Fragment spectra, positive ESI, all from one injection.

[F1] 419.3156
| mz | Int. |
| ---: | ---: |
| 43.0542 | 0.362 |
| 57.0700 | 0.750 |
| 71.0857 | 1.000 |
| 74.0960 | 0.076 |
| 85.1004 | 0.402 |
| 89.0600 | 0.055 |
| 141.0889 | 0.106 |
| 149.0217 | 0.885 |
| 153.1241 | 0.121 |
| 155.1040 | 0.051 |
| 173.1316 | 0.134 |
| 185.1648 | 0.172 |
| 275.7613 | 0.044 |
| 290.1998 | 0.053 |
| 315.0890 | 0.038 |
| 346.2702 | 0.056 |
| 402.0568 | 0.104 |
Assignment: Tentative composition C26H43O4+. The call may need more than this one scan. Eluted at 5.0 min.
Peaks: 173.1316 C13H17+ | 85.1004 C6H13+ | 71.0857 C5H11+ | 57.0700 C4H9+ | 43.0542 C3H7+

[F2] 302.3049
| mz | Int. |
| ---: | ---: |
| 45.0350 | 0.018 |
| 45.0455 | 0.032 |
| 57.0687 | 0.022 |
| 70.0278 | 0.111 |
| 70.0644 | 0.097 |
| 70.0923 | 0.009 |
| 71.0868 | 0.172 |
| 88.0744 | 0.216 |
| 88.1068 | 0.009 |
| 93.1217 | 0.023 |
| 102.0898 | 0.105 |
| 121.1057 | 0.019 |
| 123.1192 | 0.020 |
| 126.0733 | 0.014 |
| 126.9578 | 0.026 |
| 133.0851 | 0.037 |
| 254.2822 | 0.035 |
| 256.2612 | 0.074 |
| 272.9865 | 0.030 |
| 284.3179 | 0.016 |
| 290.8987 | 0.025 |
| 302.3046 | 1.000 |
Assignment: Composition C18H40NO2+; not identified further. Eluted at 5.5 min.

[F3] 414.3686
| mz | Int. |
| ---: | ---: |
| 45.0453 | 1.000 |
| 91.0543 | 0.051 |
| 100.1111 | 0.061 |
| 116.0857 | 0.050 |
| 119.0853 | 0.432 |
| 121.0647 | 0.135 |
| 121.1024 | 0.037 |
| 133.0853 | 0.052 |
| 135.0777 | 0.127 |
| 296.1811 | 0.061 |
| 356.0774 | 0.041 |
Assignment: Ranked ion formulas (unconfirmed): C23H48N3O3+ (score 0.57, explains 61%). If right, neutral C23H47N3O3, [M+H]+. If C23H48N3O3+: fragment formulas: 121.0647 C8H9O+, 119.0853 C9H11+, 100.1111 C6H14N+, 91.0543 C7H7+. Eluted at 6.1 min.

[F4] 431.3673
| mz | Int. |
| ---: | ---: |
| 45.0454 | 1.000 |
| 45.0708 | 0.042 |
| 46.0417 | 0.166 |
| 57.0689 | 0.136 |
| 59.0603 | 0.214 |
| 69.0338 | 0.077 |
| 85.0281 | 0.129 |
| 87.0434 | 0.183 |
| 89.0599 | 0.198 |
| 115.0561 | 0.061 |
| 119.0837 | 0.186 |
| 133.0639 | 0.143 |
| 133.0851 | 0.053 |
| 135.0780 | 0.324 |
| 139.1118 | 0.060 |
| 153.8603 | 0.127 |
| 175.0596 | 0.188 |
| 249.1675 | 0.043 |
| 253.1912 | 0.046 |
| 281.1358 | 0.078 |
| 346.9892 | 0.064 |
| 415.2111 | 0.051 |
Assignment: Low-mass fragments fit 139.1118 C9H15O+, 89.0599 C4H9O2+, 87.0434 C4H7O2+, 85.0281 C4H5O2+, 69.0338 C4H5O+, 59.0603 C2H7N2+, 57.0689 C4H9+. Eluted at 6.1 min.

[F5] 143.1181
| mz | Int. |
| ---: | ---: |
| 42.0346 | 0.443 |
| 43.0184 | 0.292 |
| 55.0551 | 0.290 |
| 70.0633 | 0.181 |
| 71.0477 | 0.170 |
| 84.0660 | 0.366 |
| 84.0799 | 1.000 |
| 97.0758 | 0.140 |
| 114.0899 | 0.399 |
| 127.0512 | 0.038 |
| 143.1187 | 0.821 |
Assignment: C7H15N2O+; most likely C7H14N2O as [M+H]+. No structure assigned. Eluted at 6.9 min.
Peaks: 143.1187 C7H15N2O+ (precursor) | 97.0758 C5H9N2+ loss of C2H6O | 84.0799 C5H10N+ loss of C2H5NO | 55.0551 C4H7+ loss of C3H8N2O | 43.0184 C2H3O+ | 42.0346 C2H4N+

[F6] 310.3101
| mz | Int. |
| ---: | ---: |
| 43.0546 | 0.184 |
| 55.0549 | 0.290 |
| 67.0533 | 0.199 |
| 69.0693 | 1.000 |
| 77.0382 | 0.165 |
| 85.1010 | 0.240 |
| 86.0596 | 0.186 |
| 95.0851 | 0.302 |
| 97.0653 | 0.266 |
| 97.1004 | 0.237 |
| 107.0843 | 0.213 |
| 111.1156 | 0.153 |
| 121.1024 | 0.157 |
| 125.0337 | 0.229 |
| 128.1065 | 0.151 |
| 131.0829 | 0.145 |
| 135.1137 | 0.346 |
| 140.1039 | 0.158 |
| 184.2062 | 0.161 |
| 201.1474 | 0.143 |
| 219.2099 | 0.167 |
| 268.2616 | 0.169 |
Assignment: Tentatively the lipid FA 20:1 amide (C20H39NO, [M+H]+). Eluted at 6.9 min.
Peaks: 268.2616 C17H34NO+ loss of C3H6 | 184.2062 C12H26N+ | 128.1065 C7H14NO+ | 111.1156 C8H15+ | 107.0843 C8H11+ | 97.1004 C7H13+ | 97.0653 C6H9O+ | 95.0851 C7H11+ | 86.0596 C4H8NO+ | 85.1010 C6H13+ | 77.0382 C6H5+ | 69.0693 C5H9+ | 67.0533 C5H7+ | 55.0549 C4H7+ | 43.0546 C3H7+

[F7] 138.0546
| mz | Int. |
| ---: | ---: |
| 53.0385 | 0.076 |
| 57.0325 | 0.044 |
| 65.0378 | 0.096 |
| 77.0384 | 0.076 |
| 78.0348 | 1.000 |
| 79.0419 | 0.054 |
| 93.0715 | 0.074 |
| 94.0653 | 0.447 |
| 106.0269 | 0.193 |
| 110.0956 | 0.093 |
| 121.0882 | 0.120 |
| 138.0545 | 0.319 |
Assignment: Tentative composition C7H8NO2+. The call may need more than this one scan. Eluted at 7.6 min.

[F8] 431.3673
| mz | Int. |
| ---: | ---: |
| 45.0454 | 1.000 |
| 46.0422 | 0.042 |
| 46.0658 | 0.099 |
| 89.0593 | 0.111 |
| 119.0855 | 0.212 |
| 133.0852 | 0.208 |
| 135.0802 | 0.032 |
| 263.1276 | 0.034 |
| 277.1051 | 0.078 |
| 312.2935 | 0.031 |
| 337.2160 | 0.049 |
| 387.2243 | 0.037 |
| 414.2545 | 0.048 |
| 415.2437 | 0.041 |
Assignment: Low-mass fragments fit 119.0855 C9H11+, 89.0593 C4H9O2+, 46.0658 C2H8N+. Eluted at 7.6 min.

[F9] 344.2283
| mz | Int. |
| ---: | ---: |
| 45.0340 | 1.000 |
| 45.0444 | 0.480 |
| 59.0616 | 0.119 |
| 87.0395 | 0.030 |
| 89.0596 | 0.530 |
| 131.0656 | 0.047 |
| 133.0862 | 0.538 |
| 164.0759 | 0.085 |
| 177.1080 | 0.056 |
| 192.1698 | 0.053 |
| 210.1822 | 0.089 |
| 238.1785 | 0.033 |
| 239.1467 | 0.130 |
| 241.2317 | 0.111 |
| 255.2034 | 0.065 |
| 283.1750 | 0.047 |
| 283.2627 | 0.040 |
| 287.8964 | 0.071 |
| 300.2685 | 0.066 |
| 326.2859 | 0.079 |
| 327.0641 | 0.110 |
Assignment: Likely heptaethylene glycol, OCCOCCOCCOCCOCCOCCOCCO (C14H30O8, [M+NH4]+). Class: Organooxygen compounds. A better scan would help confirm this. Eluted at 8.2 min.
Peaks: 283.1750 C12H27O7+ loss of C2H7NO | 133.0862 C6H13O3+ | 89.0596 C4H9O2+ | 45.0340 C2H5O+
Candidates for C14H30O8 [M+NH4]+, with the chance of each: 81% heptaethylene glycol, OCCOCCOCCOCCOCCOCCOCCO | 19% not listed

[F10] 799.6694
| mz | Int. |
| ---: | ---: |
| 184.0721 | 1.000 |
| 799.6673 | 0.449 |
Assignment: C46H92N2O6P+; most likely C46H91N2O6P as [M+H]+. No structure assigned. Eluted at 8.5 min.
Peaks: 799.6673 C46H92N2O6P+ (precursor) | 184.0721 C5H15NO4P+

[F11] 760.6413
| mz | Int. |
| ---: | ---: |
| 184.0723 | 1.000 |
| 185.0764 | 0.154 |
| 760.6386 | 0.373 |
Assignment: Likely the lipid SM 38:1;O2 (C43H87N2O6P, [M+H]+). What was isolated is the M+1 isotope of that ion. Eluted at 9.0 min.

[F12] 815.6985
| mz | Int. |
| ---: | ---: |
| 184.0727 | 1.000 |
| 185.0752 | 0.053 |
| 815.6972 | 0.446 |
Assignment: C47H96N2O6P+; most likely C47H95N2O6P as [M+H]+. No structure assigned. Class: Sphingolipids. Eluted at 9.1 min.
Peaks: 815.6972 C47H96N2O6P+ (precursor) | 184.0727 C5H15NO4P+

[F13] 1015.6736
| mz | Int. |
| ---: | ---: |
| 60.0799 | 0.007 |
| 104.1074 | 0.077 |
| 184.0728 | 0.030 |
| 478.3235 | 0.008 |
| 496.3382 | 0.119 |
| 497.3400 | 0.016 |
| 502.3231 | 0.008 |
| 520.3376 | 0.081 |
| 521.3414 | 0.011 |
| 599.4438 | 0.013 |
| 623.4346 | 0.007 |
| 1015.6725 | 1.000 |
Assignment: Low-mass fragments fit 104.1074 C5H14NO+, 60.0799 C3H10N+. Eluted at 11.4 min.

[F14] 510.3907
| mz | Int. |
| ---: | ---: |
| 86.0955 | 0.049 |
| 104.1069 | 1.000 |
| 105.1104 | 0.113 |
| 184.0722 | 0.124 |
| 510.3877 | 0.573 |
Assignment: C26H57NO6P+; most likely C26H56NO6P as [M+H]+. No structure assigned. Class: Glycerophospholipids. Eluted at 11.7 min.
Peaks: 510.3877 C26H57NO6P+ (precursor) | 184.0722 C5H15NO4P+ | 104.1069 C5H14NO+ | 86.0955 C5H12N+

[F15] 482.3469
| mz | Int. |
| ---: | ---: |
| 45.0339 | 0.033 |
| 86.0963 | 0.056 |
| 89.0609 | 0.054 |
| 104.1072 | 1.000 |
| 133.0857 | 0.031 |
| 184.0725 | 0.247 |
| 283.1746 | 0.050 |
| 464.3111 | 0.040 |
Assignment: Low-mass fragments fit 104.1072 C5H14NO+, 86.0963 C5H12N+. Eluted at 11.9 min.

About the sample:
Organism or sample type: Homo sapiens
Mass spectrometer: 6545 Q-TOF LC/MS
Dose: 2 uL injection
Study: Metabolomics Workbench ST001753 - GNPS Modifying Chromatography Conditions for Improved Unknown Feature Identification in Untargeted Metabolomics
